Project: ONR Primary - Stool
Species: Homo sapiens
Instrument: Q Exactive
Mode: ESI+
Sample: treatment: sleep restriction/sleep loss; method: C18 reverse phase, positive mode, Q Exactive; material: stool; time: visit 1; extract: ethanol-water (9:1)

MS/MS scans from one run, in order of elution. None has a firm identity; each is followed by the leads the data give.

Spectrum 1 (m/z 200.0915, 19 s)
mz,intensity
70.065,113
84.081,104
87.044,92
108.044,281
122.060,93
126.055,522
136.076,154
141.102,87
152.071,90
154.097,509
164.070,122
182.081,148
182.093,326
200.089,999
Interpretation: Precursor loses H2O to 182.081, 2 H2O to 164.070, CH2O2 + H2O to 136.076. Fragments with one fitting formula: 154.097 C7H12N3O+, 152.071 C8H10NO2+, 136.076 C8H10NO+, 126.055 C6H8NO2+, 122.060 C7H8NO+, 108.044 C6H6NO+, 87.044 C4H7O2+, 84.081 C5H10N+, 70.065 C4H8N+. Commonly read as 136.076 (tyrosine immonium), 84.081 (lysine or pipecolate immonium), 70.065 (proline immonium), though other structures fit.

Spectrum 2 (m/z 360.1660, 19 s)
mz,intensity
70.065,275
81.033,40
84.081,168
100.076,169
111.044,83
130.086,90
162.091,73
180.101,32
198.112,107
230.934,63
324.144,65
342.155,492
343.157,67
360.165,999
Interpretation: Precursor loses H2O to 342.155. Formula candidates: C16H26NO8+ 0.71. If C16H26NO8+: main product ions: 342.155 C16H24NO7+, 324.144 C16H22NO6+, 198.112 C10H16NO3+, 180.101 C10H14NO2+, 162.091 C10H12NO+, 130.086 C6H12NO2+, 111.044 C6H7O2+, 100.076 C5H10NO+, 84.081 C5H10N+, 81.033 C5H5O+, 70.065 C4H8N+.

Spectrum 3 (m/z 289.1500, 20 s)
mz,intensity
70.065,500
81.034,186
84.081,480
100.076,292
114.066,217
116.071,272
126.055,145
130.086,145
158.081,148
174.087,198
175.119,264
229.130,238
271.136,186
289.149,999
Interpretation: Best ion formula, uncertain: C11H21N4O5+. Class: Carboxylic acids and derivatives. (p = 0.62).
Annotated peaks: 289.149 C11H21N4O5+ (precursor); 229.130 C9H17N4O3+; 175.119 C6H15N4O2+; 174.087 C6H12N3O3+; 158.081 C7H12NO3+; 130.086 C6H12NO2+; 126.055 C6H8NO2+; 116.071 C5H10NO2+; 114.066 C4H8N3O+; 100.076 C5H10NO+; 84.081 C5H10N+; 81.034 C5H5O+; 70.065 C4H8N+
Structure candidates for C11H20N4O5 [M+H]+, most likely first: 0.14 CNC(=O)N(O)C1N(C)C(=O)N(CC(=O)OC)C1(C)C; 0.86 something else

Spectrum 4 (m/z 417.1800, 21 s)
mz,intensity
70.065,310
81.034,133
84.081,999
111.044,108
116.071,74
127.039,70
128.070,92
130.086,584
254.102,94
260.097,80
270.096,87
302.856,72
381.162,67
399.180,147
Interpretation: Fragments with one fitting formula: 130.086 C6H12NO2+, 128.070 C6H10NO2+, 127.039 C6H7O3+, 116.071 C5H10NO2+, 111.044 C6H7O2+, 84.081 C5H10N+, 81.034 C5H5O+, 70.065 C4H8N+. Commonly read as 84.081 (lysine or pipecolate immonium), 70.065 (proline immonium), though other structures fit. Formula candidates: C17H29N4O6S+ 0.12.

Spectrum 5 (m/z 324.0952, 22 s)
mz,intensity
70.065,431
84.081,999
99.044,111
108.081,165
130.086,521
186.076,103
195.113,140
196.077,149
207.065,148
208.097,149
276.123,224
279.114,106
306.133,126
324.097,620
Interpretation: Fragments with one fitting formula: 130.086 C6H12NO2+, 108.081 C7H10N+, 99.044 C5H7O2+, 84.081 C5H10N+, 70.065 C4H8N+. Commonly read as 84.081 (lysine or pipecolate immonium), 70.065 (proline immonium), though other structures fit.

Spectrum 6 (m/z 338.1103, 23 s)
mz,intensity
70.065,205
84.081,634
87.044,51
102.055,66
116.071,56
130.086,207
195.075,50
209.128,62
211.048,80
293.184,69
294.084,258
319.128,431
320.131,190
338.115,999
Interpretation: Fragments with one fitting formula: 130.086 C6H12NO2+, 116.071 C5H10NO2+, 102.055 C4H8NO2+, 87.044 C4H7O2+, 84.081 C5H10N+, 70.065 C4H8N+. Commonly read as 84.081 (lysine or pipecolate immonium), 70.065 (proline immonium), though other structures fit.

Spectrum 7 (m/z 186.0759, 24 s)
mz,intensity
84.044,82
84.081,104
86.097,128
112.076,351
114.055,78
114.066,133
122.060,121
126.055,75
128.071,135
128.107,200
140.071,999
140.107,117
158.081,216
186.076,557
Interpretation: C8H12NO4+; most likely C8H11NO4 as [M+H]+. No structure assigned. A better scan would help confirm this. (p = 0.71).
Annotated peaks: 186.076 C8H12NO4+ (precursor); 158.081 C7H12NO3+; 140.071 C7H10NO2+; 128.071 C6H10NO2+; 126.055 C6H8NO2+; 122.060 C7H8NO+; 114.055 C5H8NO2+; 112.076 C6H10NO+; 86.097 C5H12N+; 84.081 C5H10N+; 84.044 C4H6NO+

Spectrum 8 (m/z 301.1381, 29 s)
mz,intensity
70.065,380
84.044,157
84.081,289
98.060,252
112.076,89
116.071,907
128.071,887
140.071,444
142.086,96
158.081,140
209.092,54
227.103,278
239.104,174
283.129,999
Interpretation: C13H21N2O6+; most likely C13H20N2O6 as [M+H]+. No structure assigned. (p = 0.80).
Annotated peaks: 283.129 C13H19N2O5+; 227.103 C10H15N2O4+; 209.092 C10H13N2O3+; 158.081 C7H12NO3+; 142.086 C7H12NO2+; 140.071 C7H10NO2+; 128.071 C6H10NO2+; 116.071 C5H10NO2+; 112.076 C6H10NO+; 98.060 C5H8NO+; 84.081 C5H10N+; 84.044 C4H6NO+; 70.065 C4H8N+
